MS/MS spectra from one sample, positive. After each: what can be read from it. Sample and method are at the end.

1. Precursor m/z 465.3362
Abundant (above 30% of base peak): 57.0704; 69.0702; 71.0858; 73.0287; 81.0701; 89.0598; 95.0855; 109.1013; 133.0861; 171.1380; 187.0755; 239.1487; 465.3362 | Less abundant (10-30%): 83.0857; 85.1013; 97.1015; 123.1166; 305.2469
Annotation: Fragments with one fitting formula: 109.1013 C8H13+, 95.0855 C7H11+, 89.0598 C4H9O2+, 81.0701 C6H9+, 57.0704 C4H9+. Tentative formulas, best first: C24H50O6P+ 0.08. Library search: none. Observed at 5.6 min.

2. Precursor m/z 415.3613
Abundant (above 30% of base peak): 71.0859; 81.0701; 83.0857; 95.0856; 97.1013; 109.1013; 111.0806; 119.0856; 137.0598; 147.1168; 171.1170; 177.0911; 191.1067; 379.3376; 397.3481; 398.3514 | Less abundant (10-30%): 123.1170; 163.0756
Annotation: Tentative formulas, best first: C25H51O2S+ 0.77. If right, neutral C25H50O2S, [M+H]+. Assuming C25H51O2S+: assigned ions: 397.3481 C25H49OS+, 379.3376 C25H47S+, 119.0856 C9H11+, 111.0806 C7H11O+, 109.1013 C8H13+, 95.0856 C7H11+. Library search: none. Observed at 5.6 min.

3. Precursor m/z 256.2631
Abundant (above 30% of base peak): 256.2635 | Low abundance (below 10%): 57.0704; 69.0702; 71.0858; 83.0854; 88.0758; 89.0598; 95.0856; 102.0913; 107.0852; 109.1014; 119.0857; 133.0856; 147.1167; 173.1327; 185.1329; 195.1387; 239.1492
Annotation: [M+H]+ of C16H33NO; a weak lead is Palmitamide, CCCCCCCCCCCCCCCC(N)=O or something close to it. Likely class: Fatty Acyls. (p = 0.58). Observed at 5.6 min.
Ranked candidates for C16H33NO [M+H]+: Palmitamide, CCCCCCCCCCCCCCCC(N)=O 0.26; none of these 0.74

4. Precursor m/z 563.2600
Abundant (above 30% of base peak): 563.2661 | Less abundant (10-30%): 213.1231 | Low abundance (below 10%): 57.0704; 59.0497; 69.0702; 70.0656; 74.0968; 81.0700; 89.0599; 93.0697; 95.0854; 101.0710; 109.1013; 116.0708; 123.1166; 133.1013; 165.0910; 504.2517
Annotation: Fragments with one fitting formula: 101.0710 C4H9N2O+, 95.0854 C7H11+, 81.0700 C6H9+, 70.0656 C4H8N+, 59.0497 C3H7O+. No confident formula. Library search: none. Observed at 5.6 min.

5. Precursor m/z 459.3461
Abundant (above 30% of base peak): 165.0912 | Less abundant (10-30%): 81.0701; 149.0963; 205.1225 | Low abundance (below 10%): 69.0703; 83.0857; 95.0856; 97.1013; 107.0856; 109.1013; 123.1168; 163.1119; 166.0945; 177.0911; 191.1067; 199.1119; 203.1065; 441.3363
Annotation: C29H47O4+; most likely C29H46O4 as [M+H]+. No structure assigned. (p = 0.73). Observed at 5.6 min.
Ranked candidates for C29H46O4 [M+H]+: CC(=CCCC(C)CCCC(C)CCCC1(C)CCc2c(C)c(O)c(C)c(C)c2O1)C(=O)O (in silico) 0.14; Cc1c(C)c2c(c(C=O)c1O)CCC(C)(C(=O)CCC(C)CCCC(C)CCCC(C)C)O2 0.10; none of these 0.76

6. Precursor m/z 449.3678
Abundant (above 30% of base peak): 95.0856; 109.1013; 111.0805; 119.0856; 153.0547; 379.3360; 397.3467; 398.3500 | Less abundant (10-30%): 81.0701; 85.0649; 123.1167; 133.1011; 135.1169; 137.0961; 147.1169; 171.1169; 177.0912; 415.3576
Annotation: Fragments with one fitting formula: 171.1169 C13H15+, 147.1169 C11H15+, 119.0856 C9H11+, 109.1013 C8H13+, 95.0856 C7H11+. No confident formula. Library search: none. Observed at 5.7 min.

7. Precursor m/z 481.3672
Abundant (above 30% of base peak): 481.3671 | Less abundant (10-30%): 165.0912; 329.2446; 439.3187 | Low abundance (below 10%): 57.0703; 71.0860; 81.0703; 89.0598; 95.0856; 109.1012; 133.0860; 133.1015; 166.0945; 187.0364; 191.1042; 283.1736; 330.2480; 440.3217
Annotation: Mass differences fit C3H6 to 439.3187. C30H50NaO3+; most likely C30H50O3 as [M+Na]+. No structure assigned. (p = 0.71). Observed at 5.7 min.

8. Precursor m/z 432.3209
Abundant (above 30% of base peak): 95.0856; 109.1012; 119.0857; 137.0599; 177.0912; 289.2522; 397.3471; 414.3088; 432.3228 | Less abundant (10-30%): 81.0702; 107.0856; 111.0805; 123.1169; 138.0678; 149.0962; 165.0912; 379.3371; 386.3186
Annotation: Mass differences fit H2O to 414.3088. Tentative composition C27H43O4+. The selected precursor is its M+1 isotope peak. (p = 0.60). Observed at 5.7 min.

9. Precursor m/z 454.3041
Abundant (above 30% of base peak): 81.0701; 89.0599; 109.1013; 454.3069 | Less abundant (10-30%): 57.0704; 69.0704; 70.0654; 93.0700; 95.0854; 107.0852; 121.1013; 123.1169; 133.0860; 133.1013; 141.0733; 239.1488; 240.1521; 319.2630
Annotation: Fragments with one fitting formula: 123.1169 C9H15+, 121.1013 C9H13+, 109.1013 C8H13+, 89.0599 C4H9O2+, 81.0701 C6H9+. No confident formula. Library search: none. Observed at 5.7 min.

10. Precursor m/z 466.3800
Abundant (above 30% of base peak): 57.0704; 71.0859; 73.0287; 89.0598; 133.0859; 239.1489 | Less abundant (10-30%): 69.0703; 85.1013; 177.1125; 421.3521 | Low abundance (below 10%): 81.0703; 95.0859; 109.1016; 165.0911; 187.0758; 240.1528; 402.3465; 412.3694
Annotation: Fragments with one fitting formula: 89.0598 C4H9O2+, 85.1013 C6H13+, 73.0287 C3H5O2+, 71.0859 C5H11+, 57.0704 C4H9+. No confident formula. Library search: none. Observed at 5.7 min.

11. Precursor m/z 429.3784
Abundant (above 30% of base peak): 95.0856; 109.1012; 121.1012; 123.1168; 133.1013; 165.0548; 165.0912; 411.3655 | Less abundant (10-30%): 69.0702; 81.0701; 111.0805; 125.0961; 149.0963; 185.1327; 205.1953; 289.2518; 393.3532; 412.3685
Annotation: Fragments with one fitting formula: 133.1013 C10H13+, 123.1168 C9H15+, 121.1012 C9H13+, 109.1012 C8H13+, 95.0856 C7H11+. No confident formula. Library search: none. Observed at 5.7 min.

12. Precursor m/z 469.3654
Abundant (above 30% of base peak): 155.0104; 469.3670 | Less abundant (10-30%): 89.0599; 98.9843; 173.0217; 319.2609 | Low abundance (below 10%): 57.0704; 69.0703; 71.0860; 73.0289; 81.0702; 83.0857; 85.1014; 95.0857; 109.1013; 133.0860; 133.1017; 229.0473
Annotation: Fragments with one fitting formula: 109.1013 C8H13+, 89.0599 C4H9O2+, 81.0702 C6H9+, 73.0289 C3H5O2+, 69.0703 C5H9+. No confident formula. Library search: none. Observed at 5.7 min.

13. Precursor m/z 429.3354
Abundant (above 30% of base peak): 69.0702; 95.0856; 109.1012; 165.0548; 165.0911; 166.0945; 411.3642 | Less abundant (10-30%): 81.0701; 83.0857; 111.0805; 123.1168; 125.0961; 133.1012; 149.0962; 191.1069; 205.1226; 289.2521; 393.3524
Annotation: Tentative composition C28H45O3+. (p = 0.87). Observed at 5.7 min.

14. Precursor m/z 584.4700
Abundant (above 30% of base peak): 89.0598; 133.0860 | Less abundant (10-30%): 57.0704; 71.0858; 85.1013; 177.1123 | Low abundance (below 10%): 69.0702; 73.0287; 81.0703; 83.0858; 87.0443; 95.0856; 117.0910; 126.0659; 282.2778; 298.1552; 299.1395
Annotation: Fragments: 133.0860 C6H13O3+, 89.0598 C4H9O2+, 71.0858 C5H11+, 57.0704 C4H9+. [M+NH4]+ of C30H62O9; a weak lead is CCCCCCCCCCCCCCOCCOCCOCCOCCOCCOCCOCCOCCO or something close to it. Likely class: Organooxygen compounds. (p = 0.59). Observed at 5.7 min.
Ranked candidates for C30H62O9 [M+NH4]+: CCCCCCCCCCCCCCOCCOCCOCCOCCOCCOCCOCCOCCO 0.59; none of these 0.41

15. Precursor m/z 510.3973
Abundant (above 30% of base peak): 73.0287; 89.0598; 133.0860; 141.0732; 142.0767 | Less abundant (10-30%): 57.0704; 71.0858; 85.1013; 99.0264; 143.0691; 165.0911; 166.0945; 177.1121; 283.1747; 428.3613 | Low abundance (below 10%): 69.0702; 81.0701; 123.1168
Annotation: C26H56NO8+; most likely C26H52O8 as [M+NH4]+. No structure assigned. This scan alone may not settle the call. (p = 0.80). Observed at 5.7 min.

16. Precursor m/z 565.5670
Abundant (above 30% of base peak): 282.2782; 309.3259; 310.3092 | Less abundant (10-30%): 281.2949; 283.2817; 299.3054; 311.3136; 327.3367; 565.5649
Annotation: Likely N-[2-(hexadecanoylamino)ethyl]octadecanamide, CCCCCCCCCCCCCCCCCC(=O)NCCNC(=O)CCCCCCCCCCCCCCC or a close isomer (C36H72N2O2, [M+H]+). (p = 0.73). Observed at 5.7 min.
Ranked candidates for C36H72N2O2 [M+H]+: N-[2-(hexadecanoylamino)ethyl]octadecanamide, CCCCCCCCCCCCCCCCCC(=O)NCCNC(=O)CCCCCCCCCCCCCCC 0.73; none of these 0.27

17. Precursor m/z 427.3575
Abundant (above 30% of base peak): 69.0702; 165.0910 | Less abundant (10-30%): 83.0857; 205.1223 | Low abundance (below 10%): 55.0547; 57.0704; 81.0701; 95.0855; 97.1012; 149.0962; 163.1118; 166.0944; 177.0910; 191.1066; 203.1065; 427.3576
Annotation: Fragments: 165.0910 C10H13O2+, 69.0702 C5H9+. C29H47O2+; most likely C29H46O2 as [M+H]+. No structure assigned. (p = 0.84). Observed at 5.7 min.
Ranked candidates for C29H46O2 [M+H]+: CC(C)=CCCC(C)=CCCC(C)CCCC1(C)CCc2c(C)c(O)c(C)c(C)c2O1 0.49; none of these 0.51

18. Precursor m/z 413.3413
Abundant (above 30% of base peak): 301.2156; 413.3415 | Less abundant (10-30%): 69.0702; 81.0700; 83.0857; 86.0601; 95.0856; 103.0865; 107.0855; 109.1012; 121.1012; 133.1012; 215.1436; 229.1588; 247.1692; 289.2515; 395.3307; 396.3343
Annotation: Mass differences fit H2O to 395.3307. Ion formula C28H45O2+; adduct and structure open. This scan alone may not settle the call. (p = 0.91). Observed at 5.7 min.
Ranked candidates for C28H44O2 [M+H]+: C=C(CCC(C)C1CC(=O)C2=C3CCC4CC(O)CCC4(C)C3CCC21C)C(C)C (in silico) 0.04; CC(C)CCCC(C)C1CCC2C3CC(=O)C45CC4C(=O)CCC5(C)C3CCC12C 0.04; 1alpha-hydroxyvitamin D2, C=C1C(=CC=C2CCCC3(C)C2CCC3C(C)C=CC(C)C(C)C)CC(O)CC1O 0.04; C=C1C(O)CCC2(C)C1CCC1=C3C(=O)CC(C(C)CCCC(C)C)C3(C)CCC12 (in silico) 0.03; none of these 0.85

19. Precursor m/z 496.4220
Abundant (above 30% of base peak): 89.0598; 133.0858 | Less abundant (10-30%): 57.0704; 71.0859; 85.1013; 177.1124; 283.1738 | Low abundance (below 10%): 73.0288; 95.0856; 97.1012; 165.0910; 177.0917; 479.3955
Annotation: [M+NH4]+ of C26H54O7; a weak lead is 3,6,9,12,15,18-Hexaoxadotriacontan-1-ol, CCCCCCCCCCCCCCOCCOCCOCCOCCOCCOCCO or something close to it. (p = 0.58). Observed at 5.7 min.
Ranked candidates for C26H54O7 [M+NH4]+: 3,6,9,12,15,18-Hexaoxadotriacontan-1-ol, CCCCCCCCCCCCCCOCCOCCOCCOCCOCCOCCO 0.58; none of these 0.42

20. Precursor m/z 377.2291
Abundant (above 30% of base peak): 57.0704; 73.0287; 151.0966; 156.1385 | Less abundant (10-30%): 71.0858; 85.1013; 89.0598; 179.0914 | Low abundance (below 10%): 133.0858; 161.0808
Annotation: Fragments with one fitting formula: 89.0598 C4H9O2+, 85.1013 C6H13+, 73.0287 C3H5O2+, 71.0858 C5H11+, 57.0704 C4H9+. Tentative formulas, best first: C17H33N2O7+ 0.38. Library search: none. Observed at 5.7 min.

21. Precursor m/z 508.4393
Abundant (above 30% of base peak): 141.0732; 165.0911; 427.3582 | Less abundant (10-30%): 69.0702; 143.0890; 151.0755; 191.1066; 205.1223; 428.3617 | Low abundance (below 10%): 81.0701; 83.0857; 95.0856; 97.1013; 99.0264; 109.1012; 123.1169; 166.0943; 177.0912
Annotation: Tentative composition C31H58NO4+. This scan alone may not settle the call. (p = 0.80). Observed at 5.7 min.

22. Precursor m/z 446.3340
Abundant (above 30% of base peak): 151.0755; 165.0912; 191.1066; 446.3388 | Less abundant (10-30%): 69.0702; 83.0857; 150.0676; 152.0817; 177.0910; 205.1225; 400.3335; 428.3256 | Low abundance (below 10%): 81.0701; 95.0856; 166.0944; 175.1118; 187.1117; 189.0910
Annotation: Mass differences fit H2O to 428.3256. Fragments with one fitting formula: 95.0856 C7H11+, 83.0857 C6H11+, 81.0701 C6H9+, 69.0702 C5H9+. No confident formula. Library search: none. Observed at 5.7 min.

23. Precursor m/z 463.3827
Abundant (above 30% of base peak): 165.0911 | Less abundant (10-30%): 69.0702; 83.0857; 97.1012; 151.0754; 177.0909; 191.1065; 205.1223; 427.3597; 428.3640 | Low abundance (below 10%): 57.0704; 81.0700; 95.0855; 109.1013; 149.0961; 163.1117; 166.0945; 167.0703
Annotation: Mass differences fit 2 H2O to 427.3597. Fragments with one fitting formula: 97.1012 C7H13+, 95.0855 C7H11+, 83.0857 C6H11+, 81.0700 C6H9+, 69.0702 C5H9+. No confident formula. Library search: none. Observed at 5.7 min.

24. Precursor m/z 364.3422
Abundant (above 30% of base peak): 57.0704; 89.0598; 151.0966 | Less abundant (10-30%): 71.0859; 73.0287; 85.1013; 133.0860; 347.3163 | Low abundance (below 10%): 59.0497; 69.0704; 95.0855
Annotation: Mass differences fit NH3 to 347.3163. Likely 2-[2-(2-tetradecoxyethoxy)ethoxy]ethanol, CCCCCCCCCCCCCCOCCOCCOCCO or a close isomer (C20H42O4, [M+NH4]+). (p = 0.70). Observed at 5.7 min.
Ranked candidates for C20H42O4 [M+NH4]+: 2-[2-(2-tetradecoxyethoxy)ethoxy]ethanol, CCCCCCCCCCCCCCOCCOCCOCCO 0.70; none of these 0.30

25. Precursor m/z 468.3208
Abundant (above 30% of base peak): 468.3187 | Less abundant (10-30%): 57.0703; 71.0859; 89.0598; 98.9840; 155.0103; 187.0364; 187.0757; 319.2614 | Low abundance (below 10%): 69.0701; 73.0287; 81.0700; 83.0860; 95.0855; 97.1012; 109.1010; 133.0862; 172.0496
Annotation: Fragments with one fitting formula: 95.0855 C7H11+, 89.0598 C4H9O2+, 83.0860 C6H11+, 71.0859 C5H11+, 57.0703 C4H9+. No confident formula. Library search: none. Observed at 5.7 min.

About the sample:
Source: Rattus norvegicus
Acquired on: Q Exactive
Material: feces
Study: ONR RatStudy
Tags: Sleep Deprivation
MassIVE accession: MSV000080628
